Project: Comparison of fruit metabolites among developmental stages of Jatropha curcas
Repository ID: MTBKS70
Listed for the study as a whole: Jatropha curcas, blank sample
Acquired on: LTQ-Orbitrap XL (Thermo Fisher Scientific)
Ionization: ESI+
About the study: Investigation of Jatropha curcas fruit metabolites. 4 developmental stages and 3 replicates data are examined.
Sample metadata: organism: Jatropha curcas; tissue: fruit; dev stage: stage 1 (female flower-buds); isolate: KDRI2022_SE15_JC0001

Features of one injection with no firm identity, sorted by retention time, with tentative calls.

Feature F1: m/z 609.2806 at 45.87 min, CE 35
174.1682;29|195.0971;185 = C6H15N2O5+|
196.1825;49|224.1392;31|
236.2205;84|237.2689;26|
337.2029;27|365.2416;80 = C20H33N2O4+|
366.2521;120|368.2066;77 = C19H30NO6+|
369.2204;113|397.2060;599|
398.2761;901|435.3359;35|
436.2429;108|437.3145;129|
448.2490;772 = C28H34NO4+|449.2195;999|
577.2540;71 = C32H37N2O8+ (loss of CH4O)|578.2576;317|
592.0644;51|593.3248;32
Call: Tentatively Reserpine, COC(=O)C1C2CC3c4[nH]c5cc(OC)ccc5c4CCN3CC2CC(OC(=O)c2cc(OC)c(OC)c(OC)c2)C1OC (C33H40N2O9, [M+H]+). This scan alone may not settle the call.
Candidates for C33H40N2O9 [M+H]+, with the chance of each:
  Reserpine, COC(=O)C1C2CC3c4[nH]c5cc(OC)ccc5c4CCN3CC2CC(OC(=O)c2cc(OC)c(OC)c(OC)c2)C1OC 0.52
  Methoserpidine, COC(=O)C1C2CC3c4[nH]c5ccc(OC)cc5c4CCN3CC2CC(OC(=O)c2cc(OC)c(OC)c(OC)c2)C1OC 0.07
  none of these 0.41

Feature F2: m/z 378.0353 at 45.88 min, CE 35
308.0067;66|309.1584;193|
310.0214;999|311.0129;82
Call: Reads as inorganic or metal-containing ion. This scan alone may not settle the call.

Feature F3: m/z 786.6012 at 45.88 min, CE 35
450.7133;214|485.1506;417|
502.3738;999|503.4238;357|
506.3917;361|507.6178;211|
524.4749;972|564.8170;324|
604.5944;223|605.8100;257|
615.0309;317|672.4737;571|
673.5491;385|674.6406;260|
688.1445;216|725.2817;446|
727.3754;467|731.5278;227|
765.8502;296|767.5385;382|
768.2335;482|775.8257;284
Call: Best ion formula, uncertain: C44H85NO8P+. Some main peaks are unassigned, so the spectrum may be mixed.

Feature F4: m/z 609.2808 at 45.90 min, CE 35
174.1333;32|192.1971;27|
195.0612;171 = C5H11N2O6+|196.1561;61|
224.1375;41|236.0981;69|
237.2306;42 = C15H29N2+|365.2485;75 = C25H33O2+|
366.2492;140|368.2515;70|
369.2995;85|397.2504;591|
398.2705;953 = C25H36NO3+|436.2167;74|
437.1895;133 = C21H29N2O8+|448.2546;679|
449.2023;999|561.3158;28|
577.4835;106|578.2816;314|
592.2650;55|593.2980;31
Call: Tentatively Reserpine, COC(=O)C1C2CC3c4[nH]c5cc(OC)ccc5c4CCN3CC2CC(OC(=O)c2cc(OC)c(OC)c(OC)c2)C1OC (C33H40N2O9, [M+H]+). This scan alone may not settle the call.
Candidates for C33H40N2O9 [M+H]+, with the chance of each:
  Reserpine, COC(=O)C1C2CC3c4[nH]c5cc(OC)ccc5c4CCN3CC2CC(OC(=O)c2cc(OC)c(OC)c(OC)c2)C1OC 0.52
  Methoserpidine, COC(=O)C1C2CC3c4[nH]c5ccc(OC)cc5c4CCN3CC2CC(OC(=O)c2cc(OC)c(OC)c(OC)c2)C1OC 0.07
  none of these 0.41

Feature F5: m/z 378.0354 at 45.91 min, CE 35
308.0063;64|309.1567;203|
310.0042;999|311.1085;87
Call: Reads as inorganic or metal-containing ion. This scan alone may not settle the call.

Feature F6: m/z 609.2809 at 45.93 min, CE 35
174.0977;31|195.1143;168 = C10H15N2O2+|
196.0964;62 = C10H14NO3+|236.1338;63|
237.2047;42|337.2399;32|
365.2784;87|366.2757;116|
368.2086;65 = C19H30NO6+|369.2870;103|
397.2487;634|398.2462;944 = C28H32NO+|
434.2082;23|435.3019;28|
436.2358;83|437.2644;110|
448.1998;678|449.2226;999 = C30H29N2O2+|
577.1866;57|578.2324;346|
592.3710;33|593.2393;29
Call: Tentatively Reserpine, COC(=O)C1C2CC3c4[nH]c5cc(OC)ccc5c4CCN3CC2CC(OC(=O)c2cc(OC)c(OC)c(OC)c2)C1OC (C33H40N2O9, [M+H]+). This scan alone may not settle the call.
Candidates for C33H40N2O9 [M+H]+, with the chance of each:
  Reserpine, COC(=O)C1C2CC3c4[nH]c5cc(OC)ccc5c4CCN3CC2CC(OC(=O)c2cc(OC)c(OC)c(OC)c2)C1OC 0.52
  Methoserpidine, COC(=O)C1C2CC3c4[nH]c5ccc(OC)cc5c4CCN3CC2CC(OC(=O)c2cc(OC)c(OC)c(OC)c2)C1OC 0.07
  none of these 0.41

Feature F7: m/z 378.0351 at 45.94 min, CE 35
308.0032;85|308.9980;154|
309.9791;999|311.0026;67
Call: Reads as inorganic or metal-containing ion. This scan alone may not settle the call.

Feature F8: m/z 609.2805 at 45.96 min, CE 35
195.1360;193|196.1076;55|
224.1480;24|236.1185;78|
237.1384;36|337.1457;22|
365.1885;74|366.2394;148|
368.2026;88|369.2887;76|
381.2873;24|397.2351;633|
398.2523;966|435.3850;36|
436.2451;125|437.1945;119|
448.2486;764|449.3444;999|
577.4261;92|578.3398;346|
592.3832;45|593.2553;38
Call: Best ion formula, uncertain: C33H41N2O9+. This scan alone may not settle the call.

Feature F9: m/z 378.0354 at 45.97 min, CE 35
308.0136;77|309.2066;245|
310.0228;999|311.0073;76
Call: Reads as inorganic or metal-containing ion. This scan alone may not settle the call.

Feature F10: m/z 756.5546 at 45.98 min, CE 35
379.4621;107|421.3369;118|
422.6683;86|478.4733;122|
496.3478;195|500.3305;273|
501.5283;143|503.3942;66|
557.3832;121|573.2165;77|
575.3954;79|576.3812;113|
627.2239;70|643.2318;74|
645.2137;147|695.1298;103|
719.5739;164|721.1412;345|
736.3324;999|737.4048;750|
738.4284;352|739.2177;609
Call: Best ion formula, uncertain: C42H79NO8P+. Some main peaks are unassigned, so the spectrum may be mixed.

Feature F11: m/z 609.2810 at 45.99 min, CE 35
195.0374;187|196.1296;68|
224.0541;26|236.1422;79 = C17H18N+|
237.2023;38|337.2489;27|
365.2264;101|366.2485;145|
368.2335;105|369.1582;105 = C24H21N2O2+|
397.2476;719 = C24H33N2O3+|398.2359;998|
435.3616;34|436.2795;128|
437.2341;124 = C27H33O5+|448.2473;871 = C28H34NO4+|
449.1968;999 = C27H29O6+|561.3547;28|
577.3082;107|578.3018;338|
592.3998;62|593.3796;33
Call: Tentatively Reserpine, COC(=O)C1C2CC3c4[nH]c5cc(OC)ccc5c4CCN3CC2CC(OC(=O)c2cc(OC)c(OC)c(OC)c2)C1OC (C33H40N2O9, [M+H]+). This scan alone may not settle the call.
Candidates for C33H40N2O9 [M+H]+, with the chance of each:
  Reserpine, COC(=O)C1C2CC3c4[nH]c5cc(OC)ccc5c4CCN3CC2CC(OC(=O)c2cc(OC)c(OC)c(OC)c2)C1OC 0.52
  Methoserpidine, COC(=O)C1C2CC3c4[nH]c5ccc(OC)cc5c4CCN3CC2CC(OC(=O)c2cc(OC)c(OC)c(OC)c2)C1OC 0.07
  none of these 0.41

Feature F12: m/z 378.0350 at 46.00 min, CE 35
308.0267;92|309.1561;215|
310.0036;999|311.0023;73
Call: Reads as inorganic or metal-containing ion. This scan alone may not settle the call.

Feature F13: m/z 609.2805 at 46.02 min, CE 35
174.1871;30|192.1197;22|
195.0907;173 = C13H11N2+|196.1652;79|
224.1408;28|236.2591;79|
237.3006;38|365.2146;105|
366.2393;142|368.2676;84|
369.2358;97|397.2311;594|
398.2302;986|435.2565;26|
436.2205;117|437.1715;118 = C24H25N2O6+|
448.1892;746 = C30H26NO3+|449.2425;999 = C27H33N2O4+|
577.2628;65|578.3212;349|
592.3790;55|593.3941;32
Call: Tentatively Reserpine, COC(=O)C1C2CC3c4[nH]c5cc(OC)ccc5c4CCN3CC2CC(OC(=O)c2cc(OC)c(OC)c(OC)c2)C1OC (C33H40N2O9, [M+H]+). This scan alone may not settle the call.
Candidates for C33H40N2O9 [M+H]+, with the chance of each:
  Reserpine, COC(=O)C1C2CC3c4[nH]c5cc(OC)ccc5c4CCN3CC2CC(OC(=O)c2cc(OC)c(OC)c(OC)c2)C1OC 0.52
  Methoserpidine, COC(=O)C1C2CC3c4[nH]c5ccc(OC)cc5c4CCN3CC2CC(OC(=O)c2cc(OC)c(OC)c(OC)c2)C1OC 0.07
  none of these 0.41

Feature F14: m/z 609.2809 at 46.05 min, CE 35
174.0144;23|195.0831;183|
196.2076;54 = C13H26N+|224.1964;26|
236.1762;69|237.1071;30|
365.2137;75|366.2798;132 = C25H36NO+|
368.2341;92|369.2236;97|
397.2107;604 = C23H29N2O4+|398.2219;935|
434.1541;23|435.4424;32|
436.2178;82|437.1694;122 = C24H25N2O6+|
448.2231;674|449.2381;999|
577.2214;59|578.3085;349|
592.3370;44|593.2220;32
Call: Tentatively Reserpine, COC(=O)C1C2CC3c4[nH]c5cc(OC)ccc5c4CCN3CC2CC(OC(=O)c2cc(OC)c(OC)c(OC)c2)C1OC (C33H40N2O9, [M+H]+). This scan alone may not settle the call.
Candidates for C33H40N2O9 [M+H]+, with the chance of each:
  Reserpine, COC(=O)C1C2CC3c4[nH]c5cc(OC)ccc5c4CCN3CC2CC(OC(=O)c2cc(OC)c(OC)c(OC)c2)C1OC 0.52
  Methoserpidine, COC(=O)C1C2CC3c4[nH]c5ccc(OC)cc5c4CCN3CC2CC(OC(=O)c2cc(OC)c(OC)c(OC)c2)C1OC 0.07
  none of these 0.41

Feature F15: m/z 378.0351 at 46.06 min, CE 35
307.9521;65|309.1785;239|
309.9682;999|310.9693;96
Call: Reads as inorganic or metal-containing ion. This scan alone may not settle the call.

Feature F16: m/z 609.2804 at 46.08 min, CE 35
174.1501;34|195.0942;187|
196.1675;58|224.2463;31|
236.1096;91|237.2010;38|
336.2100;26|365.2189;105|
366.1862;137 = C26H24NO+|368.2283;91|
369.1799;102 = C21H25N2O4+|397.2484;750 = C24H33N2O3+|
398.2524;999|435.4572;40|
436.2768;119|437.2094;118|
448.2331;818 = C24H34NO7+|449.2272;997 = C23H33N2O7+|
577.2663;90|578.2626;362|
592.2715;42|593.3737;45
Call: Best ion formula, uncertain: C33H41N2O9+. This scan alone may not settle the call.

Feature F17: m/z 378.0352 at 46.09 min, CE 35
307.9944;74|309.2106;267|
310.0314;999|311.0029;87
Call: Reads as inorganic or metal-containing ion. This scan alone may not settle the call.

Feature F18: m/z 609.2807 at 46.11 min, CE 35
174.1931;28|195.0675;177|
196.1725;59|224.1825;32|
236.1782;92|237.2309;40|
337.2333;27|365.2568;70|
366.2386;120|368.2856;75|
369.2901;85|397.2881;626|
398.2476;955 = C28H32NO+|435.2829;33|
436.2670;97|437.2328;140 = C27H33O5+|
448.2021;687|449.2213;999|
577.4411;78|578.3926;320|
592.2070;62|593.3124;36
Call: Tentatively Reserpine, COC(=O)C1C2CC3c4[nH]c5cc(OC)ccc5c4CCN3CC2CC(OC(=O)c2cc(OC)c(OC)c(OC)c2)C1OC (C33H40N2O9, [M+H]+).
Candidates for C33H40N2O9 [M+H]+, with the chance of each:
  Reserpine, COC(=O)C1C2CC3c4[nH]c5cc(OC)ccc5c4CCN3CC2CC(OC(=O)c2cc(OC)c(OC)c(OC)c2)C1OC 0.62
  none of these 0.38

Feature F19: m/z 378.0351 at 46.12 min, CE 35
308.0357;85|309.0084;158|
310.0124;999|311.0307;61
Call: Reads as inorganic or metal-containing ion. This scan alone may not settle the call.

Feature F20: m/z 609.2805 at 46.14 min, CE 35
174.1835;25|194.9943;147|
196.1483;58|224.2059;33|
236.1361;66|237.2457;34|
337.2327;24|365.2240;60|
366.2673;137|368.2139;79|
369.2634;94|397.2308;501|
398.2082;999|435.2735;34|
436.2153;91 = C26H30NO5+|437.1942;137|
448.1936;632|449.2222;954 = C30H29N2O2+|
577.3028;37|578.2514;348|
592.2698;47|593.3421;52
Call: Tentatively Reserpine, COC(=O)C1C2CC3c4[nH]c5cc(OC)ccc5c4CCN3CC2CC(OC(=O)c2cc(OC)c(OC)c(OC)c2)C1OC (C33H40N2O9, [M+H]+). This scan alone may not settle the call.
Candidates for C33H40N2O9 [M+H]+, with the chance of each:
  Reserpine, COC(=O)C1C2CC3c4[nH]c5cc(OC)ccc5c4CCN3CC2CC(OC(=O)c2cc(OC)c(OC)c(OC)c2)C1OC 0.52
  Methoserpidine, COC(=O)C1C2CC3c4[nH]c5ccc(OC)cc5c4CCN3CC2CC(OC(=O)c2cc(OC)c(OC)c(OC)c2)C1OC 0.07
  none of these 0.41

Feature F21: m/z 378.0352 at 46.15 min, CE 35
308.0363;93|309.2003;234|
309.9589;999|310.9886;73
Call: Reads as inorganic or metal-containing ion. This scan alone may not settle the call.

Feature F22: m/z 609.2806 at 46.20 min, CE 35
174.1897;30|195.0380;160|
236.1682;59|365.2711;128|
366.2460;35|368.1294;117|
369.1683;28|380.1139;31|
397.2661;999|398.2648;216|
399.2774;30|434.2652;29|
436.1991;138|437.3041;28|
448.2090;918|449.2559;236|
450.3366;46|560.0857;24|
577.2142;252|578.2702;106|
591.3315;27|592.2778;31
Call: Tentatively Reserpine, COC(=O)C1C2CC3c4[nH]c5cc(OC)ccc5c4CCN3CC2CC(OC(=O)c2cc(OC)c(OC)c(OC)c2)C1OC (C33H40N2O9, [M+H]+). This scan alone may not settle the call.
Candidates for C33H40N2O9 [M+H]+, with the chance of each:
  Reserpine, COC(=O)C1C2CC3c4[nH]c5cc(OC)ccc5c4CCN3CC2CC(OC(=O)c2cc(OC)c(OC)c(OC)c2)C1OC 0.52
  Methoserpidine, COC(=O)C1C2CC3c4[nH]c5ccc(OC)cc5c4CCN3CC2CC(OC(=O)c2cc(OC)c(OC)c(OC)c2)C1OC 0.07
  none of these 0.41
